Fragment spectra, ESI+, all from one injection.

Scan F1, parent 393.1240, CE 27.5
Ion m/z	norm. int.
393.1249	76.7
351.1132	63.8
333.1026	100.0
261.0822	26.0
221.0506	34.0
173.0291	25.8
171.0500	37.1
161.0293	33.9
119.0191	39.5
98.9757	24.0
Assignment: Precursor loses C2H2O to 351.1132, C2H4O2 to 333.1026, C5H8O4 to 261.0822.

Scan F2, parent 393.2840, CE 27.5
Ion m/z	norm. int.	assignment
321.2419	42.0	C20H33O3+ (H8O4 lost)
177.1634	25.1	C13H21+
121.1012	27.8	C9H13+
109.1014	100.0	C8H13+
107.0857	49.6	C8H11+
95.0859	42.4	C7H11+
93.0703	52.4	C7H9+
81.0704	63.0	C6H9+
69.0705	35.0	C5H9+
67.0549	28.3	C5H7+
Assignment: Tentative composition C20H41O7+. Confidence 0.56.

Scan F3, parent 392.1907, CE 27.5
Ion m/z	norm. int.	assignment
213.1119	100.0	C11H17O4+ (C6H13NO5 lost)
195.1015	24.5	C11H15O3+ (C6H15NO6 lost)
167.0701	82.6	C9H11O3+
163.0752	31.3	C10H11O2+
135.0804	11.2	C9H11O+
107.0494	35.4	C7H7O+
105.0698	3.3
103.0545	3.5
85.0288	8.4	C4H5O2+
Assignment: Tentatively Dihydrosyringin, COc1cc(CCCO)cc(OC)c1OC1OC(CO)C(O)C(O)C1O or a related isomer (C17H26O9, [M+NH4]+). Confidence 0.60.
Structure candidates for C17H26O9 [M+NH4]+, most likely first: 0.60 Dihydrosyringin, COc1cc(CCCO)cc(OC)c1OC1OC(CO)C(O)C(O)C1O; 0.40 none of these

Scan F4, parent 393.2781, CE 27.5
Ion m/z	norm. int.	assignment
157.1011	58.5	C12H13+
155.0103	72.3
145.1010	61.6	C11H13+
119.0856	95.2	C9H11+
107.0857	58.2	C8H11+
105.0702	100.0	C8H9+
95.0860	76.5	C7H11+
95.0496	59.8	C6H7O+
93.0703	88.7	C7H9+
81.0705	68.9	C6H9+
Assignment: Ion C27H37O2+, likely [M+H]+ of C27H36O2; structure open. Confidence 0.73.
Structure candidates for C27H36O2 [M+H]+, most likely first: 0.37 3-hydroxy-10'-apo-alpha-carotenal, CC(C=CC=O)=CC=CC=C(C)C=CC=C(C)C=CC1C(C)=CC(O)CC1(C)C; 0.63 none of these

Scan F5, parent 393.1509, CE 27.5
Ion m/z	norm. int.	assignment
393.1511	37.3	C16H21N6O6+ (precursor)
375.1411	6.0	C16H19N6O5+ (H2O lost)
361.1245	6.0
300.1086	50.4	C14H14N5O3+ (C2H7NO3 lost)
246.0982	6.7
240.0876	52.8
230.1033	9.1
225.0641	9.2
216.0877	100.0
204.0878	6.5
Assignment: [M+H]+ of C16H20N6O6; best candidate, uncertain: COC(=O)NC(C(=O)OC)C(O)Cc1c(C)nc2n(C)c3nc[nH]c3c(=O)n12. Confidence 0.66.
Structure candidates for C16H20N6O6 [M+H]+, most likely first: 0.66 COC(=O)NC(C(=O)OC)C(O)Cc1c(C)nc2n(C)c3nc[nH]c3c(=O)n12; 0.03 COC(=O)NC(CC(O)c1c(C)nc2n(C)c3nc[nH]c3c(=O)n12)C(=O)OC (in silico); 0.31 none of these

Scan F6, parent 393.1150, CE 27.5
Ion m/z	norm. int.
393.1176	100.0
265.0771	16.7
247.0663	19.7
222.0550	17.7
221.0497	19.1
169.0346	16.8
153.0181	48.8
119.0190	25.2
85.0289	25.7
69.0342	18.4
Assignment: Small ions: 85.0289 C4H5O2+.

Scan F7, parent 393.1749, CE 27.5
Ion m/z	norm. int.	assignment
193.0859	8.6	C11H13O3+
177.0909	18.8	C11H13O2+
145.0858	100.0	C7H13O3+
127.0754	24.3	C7H11O2+
127.0390	12.7	C6H7O3+
97.0288	13.8	C5H5O2+
87.0445	23.7	C4H7O2+
85.0653	12.1	C5H9O+
71.0498	53.3	C4H7O+
59.0500	8.5	C3H7O+
Assignment: Tentative composition C17H29O10+. Confidence 0.83.

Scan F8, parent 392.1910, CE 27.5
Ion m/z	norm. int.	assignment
213.1119	100.0	C11H17O4+ (C6H13NO5 lost)
195.1016	24.8	C11H15O3+ (C6H15NO6 lost)
194.1173	5.2	C11H16NO2+ (C6H14O7 lost)
167.0702	81.3	C9H11O3+
163.0753	29.0	C10H11O2+
135.0804	9.5	C9H11O+
107.0495	38.2	C7H7O+
85.0290	8.5	C4H5O2+
79.0547	4.9	C6H7+
70.0658	4.9
Assignment: Tentatively Dihydrosyringin, COc1cc(CCCO)cc(OC)c1OC1OC(CO)C(O)C(O)C1O or a related isomer (C17H26O9, [M+NH4]+). Class: Organooxygen compounds. Confidence 0.59.
Structure candidates for C17H26O9 [M+NH4]+, most likely first: 0.59 Dihydrosyringin, COc1cc(CCCO)cc(OC)c1OC1OC(CO)C(O)C(O)C1O; 0.41 none of these

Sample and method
Source given for the study: Quercus aliena var. acutiserrata
Mass spectrometer: Q Exactive
Study: Reference metabolome of Quercus aliena var. acutiserrata, several tissues, redundant spectra removed
